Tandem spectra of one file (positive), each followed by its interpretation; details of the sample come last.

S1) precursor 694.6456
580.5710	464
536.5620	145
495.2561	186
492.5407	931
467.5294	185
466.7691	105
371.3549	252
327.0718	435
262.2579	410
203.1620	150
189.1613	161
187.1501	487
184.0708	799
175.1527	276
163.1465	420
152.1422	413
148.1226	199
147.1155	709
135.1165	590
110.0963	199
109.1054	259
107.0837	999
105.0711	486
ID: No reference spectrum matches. No confident formula. By mass alone: 163.1465 C12H19+, 152.1422 C10H18N+, 147.1155 C11H15+, 135.1165 C10H15+, 110.0963 C7H12N+. Retention time: 706 s. Energy setting: 53.

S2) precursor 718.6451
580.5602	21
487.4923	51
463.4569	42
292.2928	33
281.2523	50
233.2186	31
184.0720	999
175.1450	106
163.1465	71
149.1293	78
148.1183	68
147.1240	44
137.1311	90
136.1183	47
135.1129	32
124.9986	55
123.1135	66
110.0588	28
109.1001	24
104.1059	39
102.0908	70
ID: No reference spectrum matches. No confident formula. By mass alone: 163.1465 C12H19+, 137.1311 C10H17+, 102.0908 C5H12NO+. Retention time: 706 s. Energy setting: 55.

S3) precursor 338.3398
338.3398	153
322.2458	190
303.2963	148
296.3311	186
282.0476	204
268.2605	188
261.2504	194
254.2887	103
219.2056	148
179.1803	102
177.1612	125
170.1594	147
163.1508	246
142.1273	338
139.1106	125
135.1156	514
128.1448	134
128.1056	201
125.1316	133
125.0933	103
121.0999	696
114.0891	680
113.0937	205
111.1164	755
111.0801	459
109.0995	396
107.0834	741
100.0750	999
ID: Composition C22H44NO+; not identified further. A better scan would help confirm this. Retention time: 706 s. Energy setting: 24.6.

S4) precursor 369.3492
369.3468	247	C27H45+ (precursor)
287.2705	138	C21H35+ (loss of C6H10)
259.2390	82
257.2237	103	C19H29+
229.1945	108	C17H25+
215.1784	158	C16H23+
201.1622	70	C15H21+
189.1617	87	C14H21+
187.1478	125	C14H19+
175.1460	272	C13H19+
173.1319	132	C13H17+
163.1471	207	C12H19+
162.1342	83
161.1305	999	C12H17+
159.1155	129	C12H15+
149.1318	302	C11H17+
147.1153	606	C11H15+
137.1321	99	C10H17+
135.1161	668	C10H15+
133.1008	334	C10H13+
123.1159	243	C9H15+
121.0985	194
119.0850	217	C9H11+
111.1179	225
110.1027	72
109.1001	768	C8H13+
107.0844	572	C8H11+
105.0679	210
ID: Tentatively Cholesterol, CC(C)CCCC(C)C1CCC2C3CC=C4CC(O)CCC4(C)C3CCC12C (C27H46O, [M+H-H2O]+). Likely class: Steroids and steroid derivatives. Confidence 0.58. Retention time: 708 s. Energy setting: 27.
Candidates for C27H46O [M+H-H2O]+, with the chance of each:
Cholesterol, CC(C)CCCC(C)C1CCC2C3CC=C4CC(O)CCC4(C)C3CCC12C (58%)
other (42%)

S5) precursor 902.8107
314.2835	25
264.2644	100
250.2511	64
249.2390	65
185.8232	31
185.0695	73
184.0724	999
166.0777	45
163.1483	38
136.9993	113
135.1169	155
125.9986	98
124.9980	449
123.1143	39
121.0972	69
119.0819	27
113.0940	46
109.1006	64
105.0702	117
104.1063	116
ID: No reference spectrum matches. No confident formula. By mass alone: 109.1006 C8H13+, 104.1063 C5H14NO+. Retention time: 711 s. Energy setting: 70.

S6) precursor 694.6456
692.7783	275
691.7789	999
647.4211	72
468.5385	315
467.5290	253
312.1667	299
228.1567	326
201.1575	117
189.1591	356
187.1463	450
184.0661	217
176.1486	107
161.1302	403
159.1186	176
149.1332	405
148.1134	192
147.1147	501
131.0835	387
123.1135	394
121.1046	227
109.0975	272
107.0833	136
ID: Tentative composition C47H84NO2+. A better scan would help confirm this. Some main peaks are unassigned, so the spectrum may be mixed. Retention time: 717 s. Energy setting: 53.

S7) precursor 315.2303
315.2281	172	C21H31O2+ (precursor)
297.2556	22
297.2197	44	C21H29O+ (loss of H2O)
255.2073	27
229.1579	20
213.1615	63	C16H21+
191.1445	20
187.0922	26
185.1309	28
177.1257	29
159.1154	54	C12H15+
157.0999	36
151.1092	20
149.0954	52	C10H13O+
145.0994	36
135.1283	25
123.1176	43
123.0819	65
121.0979	65
119.0837	24
109.0933	26
109.0638	999	C7H9O+
105.0661	58
ID: [M+H]+ of C21H30O2; a weak lead is progesterone, CC(=O)C1CCC2C3CCC4=CC(=O)CCC4(C)C3CCC12C or something close to it. Likely class: Steroids and steroid derivatives. Confidence 0.70. Retention time: 720 s. Energy setting: 23.
Candidates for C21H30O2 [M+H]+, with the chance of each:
progesterone, CC(=O)C1CCC2C3CCC4=CC(=O)CCC4(C)C3CCC12C (25%)
CC(=O)C1CCC2C1CCC1(C)C2CCC2=CC(=O)CCC21C (15%)
C=C1CCC(O)CC1=CC=C1CCCC2(C)C(C(C)=O)CCC12 (9%)
CC(C)C12CCC3C(CCC4=CC(=O)CCC43C)C1CCC2=O (5%)
CC(=O)C1CCC2C3CCC4=CCC(=O)CC4(C)C3CCC12C (4%)
other (42%)

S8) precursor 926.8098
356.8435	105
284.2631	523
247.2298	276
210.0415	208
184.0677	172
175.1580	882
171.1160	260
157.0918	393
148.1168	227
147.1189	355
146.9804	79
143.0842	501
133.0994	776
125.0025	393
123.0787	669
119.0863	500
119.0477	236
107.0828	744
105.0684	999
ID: Composition C59H108NO6+; not identified further. A better scan would help confirm this. Retention time: 720 s. Energy setting: 72.

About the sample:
Organism: Homo sapiens
Instrument: Agilent 6550 QTOF
Method: RPLC positive mode
Material: follicular fluid
Run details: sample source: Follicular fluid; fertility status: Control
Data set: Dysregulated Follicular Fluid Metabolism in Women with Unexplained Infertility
